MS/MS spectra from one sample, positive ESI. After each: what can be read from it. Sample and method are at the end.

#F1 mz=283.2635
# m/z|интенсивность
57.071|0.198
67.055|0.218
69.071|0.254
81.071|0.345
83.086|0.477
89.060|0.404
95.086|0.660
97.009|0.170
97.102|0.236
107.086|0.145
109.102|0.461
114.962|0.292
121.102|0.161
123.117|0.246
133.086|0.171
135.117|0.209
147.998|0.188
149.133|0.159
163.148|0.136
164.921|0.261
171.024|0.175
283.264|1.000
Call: Ion C18H35O2+, likely [M+H]+ of C18H34O2; structure open. tR 13.5 min. Collision energy 27.5.
Peaks:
- m/z 57.071 C4H9+
- m/z 67.055 C5H7+
- m/z 69.071 C5H9+
- m/z 81.071 C6H9+
- m/z 83.086 C6H11+
- m/z 95.086 C7H11+ loss of C11H24O2
- m/z 97.102 C7H13+ loss of C11H22O2
- m/z 107.086 C8H11+ loss of C10H24O2
- m/z 109.102 C8H13+ loss of C10H22O2
- m/z 121.102 C9H13+ loss of C9H22O2
- m/z 123.117 C9H15+ loss of C9H20O2
- m/z 135.117 C10H15+ loss of C8H20O2
- m/z 149.133 C11H17+ loss of C7H18O2
- m/z 283.264 C18H35O2+ precursor

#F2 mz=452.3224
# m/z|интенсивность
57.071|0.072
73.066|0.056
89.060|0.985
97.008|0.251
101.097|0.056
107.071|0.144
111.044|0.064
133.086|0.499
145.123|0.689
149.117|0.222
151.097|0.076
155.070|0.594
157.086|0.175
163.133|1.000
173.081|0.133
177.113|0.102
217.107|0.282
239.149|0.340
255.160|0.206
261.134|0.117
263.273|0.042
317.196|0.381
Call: Likely Bis[2-(2-butoxyethoxy)ethyl] hexandioate, CCCCOCCOCCOC(=O)CCCCC(=O)OCCOCCOCCCC (C22H42O8, [M+NH4]+). tR 13.5 min. Collision energy 27.5.
Peaks:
- m/z 57.071 C4H9+ (piece *CCCC)
- m/z 73.066 C4H9O+ (piece *OCCCC)
- m/z 89.060 C4H9O2+
- m/z 101.097 C6H13O+ (piece *CCOCCCC)
- m/z 107.071 C4H11O3+
- m/z 111.044 C6H7O2+
- m/z 133.086 C6H13O3+
- m/z 145.123 C8H17O2+ (piece *CCOCCOCCCC)
- m/z 149.117 C7H17O3+
- m/z 151.097 C6H15O4+
- m/z 155.070 C8H11O3+
- m/z 157.086 C8H13O3+
- m/z 163.133 C8H19O3+ (piece *OCCOCCOCCCC)
- m/z 173.081 C8H13O4+
- m/z 177.113 C8H17O4+
- m/z 217.107 C10H17O5+
- m/z 239.149 C10H23O6+
Structure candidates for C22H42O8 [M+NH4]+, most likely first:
- Bis[2-(2-butoxyethoxy)ethyl] hexandioate, CCCCOCCOCCOC(=O)CCCCC(=O)OCCOCCOCCCC 71%
- other 29%

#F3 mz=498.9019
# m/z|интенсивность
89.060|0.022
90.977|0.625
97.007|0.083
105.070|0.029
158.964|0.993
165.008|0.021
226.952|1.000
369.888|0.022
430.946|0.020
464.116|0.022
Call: Probably not a sample metabolite as such: salt cluster ion, C7H3O10F6Na6+. tR 13.6 min. Collision energy 27.5.

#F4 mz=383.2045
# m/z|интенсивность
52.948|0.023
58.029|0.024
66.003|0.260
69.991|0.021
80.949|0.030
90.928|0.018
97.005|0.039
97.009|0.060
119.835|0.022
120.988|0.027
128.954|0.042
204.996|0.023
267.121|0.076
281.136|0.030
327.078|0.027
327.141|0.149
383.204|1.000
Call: The ion is C18H32NaO7+. tR 13.5 min. Collision energy 27.5.

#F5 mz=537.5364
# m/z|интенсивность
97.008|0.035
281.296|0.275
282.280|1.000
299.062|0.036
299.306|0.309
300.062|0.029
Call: Likely N-[2-(hexadecanoylamino)ethyl]hexadecanamide, CCCCCCCCCCCCCCCC(=O)NCCNC(=O)CCCCCCCCCCCCCCC or a close isomer (C34H68N2O2, [M+H]+). Likely class: Fatty Acyls. tR 13.5 min. Collision energy 27.5.
Peaks:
- m/z 281.296 C18H37N2+
- m/z 282.280 C18H36NO+
- m/z 299.306 C18H39N2O+
Structure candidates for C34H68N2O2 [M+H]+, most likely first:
- N-[2-(hexadecanoylamino)ethyl]hexadecanamide, CCCCCCCCCCCCCCCC(=O)NCCNC(=O)CCCCCCCCCCCCCCC 73%
- 2-hexyl-N-[2-(2-hexyldecanoylamino)ethyl]decanamide, CCCCCCCCC(CCCCCC)C(=O)NCCNC(=O)C(CCCCCC)CCCCCCCC 4%
- other 23%

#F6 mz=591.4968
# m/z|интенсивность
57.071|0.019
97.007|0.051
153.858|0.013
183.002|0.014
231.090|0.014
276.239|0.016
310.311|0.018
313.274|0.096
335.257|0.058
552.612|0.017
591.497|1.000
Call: Best ion formula, uncertain: C35H68NaO5+. tR 13.5 min. Collision energy 27.5.
Peaks:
- m/z 57.071 C4H9+
- m/z 313.274 C19H37O3+
- m/z 335.257 C19H36NaO3+
- m/z 591.497 C35H68NaO5+ precursor

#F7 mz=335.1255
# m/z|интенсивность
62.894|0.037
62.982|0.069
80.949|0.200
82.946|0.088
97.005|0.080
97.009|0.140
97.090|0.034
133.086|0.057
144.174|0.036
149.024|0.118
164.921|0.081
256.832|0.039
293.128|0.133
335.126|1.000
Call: The ion is C19H20NaO4+. This ion alone may not settle the call. tR 13.6 min. Collision energy 27.5.

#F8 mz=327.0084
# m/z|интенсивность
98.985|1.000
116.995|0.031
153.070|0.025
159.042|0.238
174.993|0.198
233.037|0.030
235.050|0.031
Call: Best ion formula, uncertain: C9H19Cl3O4P+. tR 13.5 min. Collision energy 27.5.

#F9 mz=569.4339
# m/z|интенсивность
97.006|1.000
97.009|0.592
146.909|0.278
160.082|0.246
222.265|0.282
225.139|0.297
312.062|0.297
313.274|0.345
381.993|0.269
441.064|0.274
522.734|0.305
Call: The ion is C35H62KO3+. This ion alone may not settle the call. Some main peaks are unassigned, so the spectrum may be mixed. tR 13.5 min. Collision energy 27.5.

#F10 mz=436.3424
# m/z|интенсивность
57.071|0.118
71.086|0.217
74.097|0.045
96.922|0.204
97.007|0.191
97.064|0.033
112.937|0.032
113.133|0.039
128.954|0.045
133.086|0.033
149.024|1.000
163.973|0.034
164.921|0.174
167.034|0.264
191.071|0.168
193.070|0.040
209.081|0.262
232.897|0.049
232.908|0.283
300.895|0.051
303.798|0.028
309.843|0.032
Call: Tentatively Diisononyl phthalate, CC(C)CCCCCCOC(=O)c1ccccc1C(=O)OCCCCCCC(C)C or a related isomer (C26H42O4, [M+NH4]+). Likely class: Benzene and substituted derivatives. tR 13.7 min. Collision energy 27.5.
Peaks:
- m/z 57.071 C4H9+
- m/z 71.086 C5H11+
- m/z 149.024 C8H5O3+
- m/z 167.034 C8H7O4+
- m/z 191.071 C11H11O3+
- m/z 209.081 C11H13O4+
Structure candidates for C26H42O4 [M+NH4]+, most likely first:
- Diisononyl phthalate, CC(C)CCCCCCOC(=O)c1ccccc1C(=O)OCCCCCCC(C)C 26%
- 3-O-pentadecyl 1-O-propyl benzene-1,3-dicarboxylate, CCCCCCCCCCCCCCCOC(=O)c1cccc(C(=O)OCCC)c1 3%
- Dinonyl phthalate, CCCCCCCCCOC(=O)c1ccccc1C(=O)OCCCCCCCCC 3%
- Octyl decyl phthalate, CCCCCCCCCCOC(=O)c1ccccc1C(=O)OCCCCCCCC 3%
- other 65%

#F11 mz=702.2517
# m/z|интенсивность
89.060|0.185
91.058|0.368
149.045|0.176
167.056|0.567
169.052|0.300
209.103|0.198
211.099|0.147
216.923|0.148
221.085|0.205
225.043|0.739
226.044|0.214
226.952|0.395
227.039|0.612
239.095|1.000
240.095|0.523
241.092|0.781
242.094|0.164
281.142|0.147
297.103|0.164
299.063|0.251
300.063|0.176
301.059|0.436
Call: Fragments with one fitting formula: 149.045 C5H9O5+, 89.060 C4H9O2+. Commonly read as 89.060 (polyethylene glycol unit), though other structures fit. No confident formula. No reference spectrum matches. The spectrum may be mixed. tR 13.6 min. Collision energy 27.5.

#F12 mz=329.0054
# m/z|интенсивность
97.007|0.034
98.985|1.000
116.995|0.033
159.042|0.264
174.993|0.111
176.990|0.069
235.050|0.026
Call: Best ion formula, uncertain: C9H19Cl3O4P+. The selected precursor is its M+2 isotope peak. tR 13.5 min. Collision energy 27.5.

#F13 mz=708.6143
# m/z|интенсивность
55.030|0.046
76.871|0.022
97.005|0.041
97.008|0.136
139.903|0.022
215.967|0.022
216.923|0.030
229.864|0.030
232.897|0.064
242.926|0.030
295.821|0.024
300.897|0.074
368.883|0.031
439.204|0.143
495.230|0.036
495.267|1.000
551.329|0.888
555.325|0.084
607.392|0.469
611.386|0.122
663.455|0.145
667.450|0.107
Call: Best ion formula, uncertain: C43H82NO6+. The call may need more than this one scan. Some main peaks are unassigned, so the spectrum may be mixed. tR 13.5 min. Collision energy 27.5.

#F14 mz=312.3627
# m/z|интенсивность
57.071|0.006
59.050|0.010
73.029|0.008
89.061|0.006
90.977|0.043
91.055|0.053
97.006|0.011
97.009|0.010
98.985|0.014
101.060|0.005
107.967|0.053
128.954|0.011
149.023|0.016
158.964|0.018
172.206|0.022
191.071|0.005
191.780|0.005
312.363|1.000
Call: Fragments with one fitting formula: 172.206 C11H26N+, 101.060 C5H9O2+, 91.055 C7H7+, 89.061 C4H9O2+, 73.029 C3H5O2+. Commonly read as 91.055 (benzyl or tropylium), though other structures fit. No confident formula. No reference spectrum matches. tR 13.5 min. Collision energy 27.5.

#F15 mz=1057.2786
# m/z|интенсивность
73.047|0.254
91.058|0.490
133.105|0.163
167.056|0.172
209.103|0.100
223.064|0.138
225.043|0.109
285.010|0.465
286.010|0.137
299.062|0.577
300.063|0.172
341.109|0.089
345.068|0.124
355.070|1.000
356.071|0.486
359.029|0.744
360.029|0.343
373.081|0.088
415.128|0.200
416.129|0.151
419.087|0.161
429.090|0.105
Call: Reads as siloxane background ion. tR 13.5 min. Collision energy 27.5.

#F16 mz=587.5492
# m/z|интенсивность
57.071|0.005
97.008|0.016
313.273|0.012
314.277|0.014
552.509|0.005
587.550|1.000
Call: The ion is C36H72N2NaO2+. This ion alone may not settle the call. tR 13.5 min. Collision energy 27.5.

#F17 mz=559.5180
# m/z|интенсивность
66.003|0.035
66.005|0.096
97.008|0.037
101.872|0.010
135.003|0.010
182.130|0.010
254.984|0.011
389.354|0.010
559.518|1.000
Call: The ion is C34H68N2NaO2+. This ion alone may not settle the call. tR 13.6 min. Collision energy 27.5.

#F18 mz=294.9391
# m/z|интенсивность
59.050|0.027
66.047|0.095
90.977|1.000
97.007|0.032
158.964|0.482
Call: Reads as inorganic or metal-containing ion. tR 13.6 min. Collision energy 27.5.

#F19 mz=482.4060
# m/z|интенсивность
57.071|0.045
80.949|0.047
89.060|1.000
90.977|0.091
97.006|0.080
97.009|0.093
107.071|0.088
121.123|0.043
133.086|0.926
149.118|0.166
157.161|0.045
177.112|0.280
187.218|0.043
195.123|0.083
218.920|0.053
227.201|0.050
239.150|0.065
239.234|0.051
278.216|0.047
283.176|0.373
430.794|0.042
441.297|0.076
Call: Ion C25H56NO7+, likely [M+NH4]+ of C25H52O7; structure open. Likely class: Organooxygen compounds. tR 13.5 min. Collision energy 27.5.
Peaks:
- m/z 57.071 C4H9+
- m/z 107.071 C4H11O3+
- m/z 149.118 C7H17O3+
- m/z 195.123 C8H19O5+
- m/z 227.201 C14H27O2+
- m/z 239.150 C10H23O6+
- m/z 283.176 C12H27O7+ loss of C13H29N
Structure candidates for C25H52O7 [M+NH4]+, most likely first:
- CCCCCCCCCCCCCOCCOCCOCCOCCOCCOCCO 27%
- CCCCCCCCCCCC(C)OCCOCCOCCOCCOCCOCCO (in silico) 8%
- other 65%

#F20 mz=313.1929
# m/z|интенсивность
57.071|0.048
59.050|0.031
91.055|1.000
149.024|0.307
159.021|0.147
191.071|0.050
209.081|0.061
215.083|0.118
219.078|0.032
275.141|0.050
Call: Fragments with one fitting formula: 91.055 C7H7+. Commonly read as 91.055 (benzyl or tropylium), though other structures fit. Candidate ion formulas, none certain: C17H30O3P+, score 0.32. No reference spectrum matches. The spectrum may be mixed. tR 13.5 min. Collision energy 27.5.

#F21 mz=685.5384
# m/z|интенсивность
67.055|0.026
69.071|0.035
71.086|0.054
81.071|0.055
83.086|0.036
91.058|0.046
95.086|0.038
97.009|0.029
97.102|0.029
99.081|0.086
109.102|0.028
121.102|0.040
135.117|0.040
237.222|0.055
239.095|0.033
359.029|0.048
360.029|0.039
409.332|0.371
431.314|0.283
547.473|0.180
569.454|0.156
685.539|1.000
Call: Best ion formula, uncertain: C41H74NaO6+. tR 13.5 min. Collision energy 27.5.
Peaks:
- m/z 67.055 C5H7+
- m/z 69.071 C5H9+
- m/z 71.086 C5H11+
- m/z 81.071 C6H9+
- m/z 83.086 C6H11+
- m/z 95.086 C7H11+
- m/z 97.102 C7H13+
- m/z 99.081 C6H11O+
- m/z 109.102 C8H13+
- m/z 121.102 C9H13+
- m/z 135.117 C10H15+
- m/z 237.222 C16H29O+
- m/z 431.314 C25H44NaO4+
- m/z 569.454 C35H62NaO4+ loss of C6H12O2
- m/z 685.539 C41H74NaO6+ precursor

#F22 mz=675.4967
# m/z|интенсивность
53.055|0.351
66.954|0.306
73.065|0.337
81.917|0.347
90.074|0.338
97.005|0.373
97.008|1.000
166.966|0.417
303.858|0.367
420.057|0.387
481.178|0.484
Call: The ion is C39H72KO6+. This ion alone may not settle the call. Some main peaks are unassigned, so the spectrum may be mixed. tR 13.6 min. Collision energy 27.5.

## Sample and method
Source: Homo sapiens
Instrument: Thermo Q Exactive Orbitrap
Run details: material: Adipocyte spheroids; treatment: adipogenic differentiation cocktail; extract: hexane phase; time: day 19; method: hexane phase; reversed phase C18; positive mode; strain: TERT-hWA
Dataset: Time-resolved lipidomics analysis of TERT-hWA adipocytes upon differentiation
